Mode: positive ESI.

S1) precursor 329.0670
329.068  100 C13H14N4NaO3S+ precursor
98.984  26
310.107  24
238.086  13
311.110  6
124.086  5 C6H10N3+
207.124  5
282.074  5
114.900  3
89.060  3
261.321  3
283.118  3
123.003  3
105.942  3
138.031  3
61.004  2
ID: [M+Na]+ of C13H14N4O3S; best candidate, uncertain: Cc1cc(C)nc(NS(=O)(=O)c2ccc(NC=O)cc2)n1. Class: Benzene and substituted derivatives. This ion alone may not settle the call. Retention time: 122 s.

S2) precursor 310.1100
310.107  100 C18H16NO4+ precursor
238.086  33 C15H12NO2+ (loss of C3H4O2)
282.076  22 C16H12NO4+ (loss of C2H4)
214.121  16
213.114  7
239.090  5
283.080  4
214.098  2
210.055  2 C13H8NO2+
124.087  1
108.044  1
210.091  1
ID: Best ion formula, uncertain: C18H16NO4+. This scan alone may not settle the call. Retention time: 126 s.

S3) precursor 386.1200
210.089  100 C12H13NNaO+
228.100  72 C12H15NNaO2+
386.122  22 C18H21NNaO7+ precursor
207.027  20 C8H8NaO5+
211.092  14
368.111  13 C18H19NNaO6+ (loss of H2O)
229.103  12
342.133  9 C17H21NNaO5+ (loss of CO2)
324.122  9 C17H19NNaO4+ (loss of CH2O3)
191.031  9 C8H8NaO4+
137.021  7 C5H6NaO3+
340.079  5 C16H15NNaO6+ (loss of C2H6O)
188.107  5 C12H14NO+
296.088  2
208.030  2
369.113  2
250.939  2
232.928  2
345.000  2
164.106  1
106.053  1
134.902  1
ID: C18H21NNaO7+; most likely C18H21NO7 as [M+Na]+. No structure assigned. Retention time: 126 s.

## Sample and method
Instrument: Q Exactive
This injection: material: sulfa drug standard mix (sulfamethazine, sulfamethizole, sulfachloropyridazine, amitriptyline, coumarin 314); run type: standard
Data set: ONR RatStudy
Keywords: Sleep Deprivation
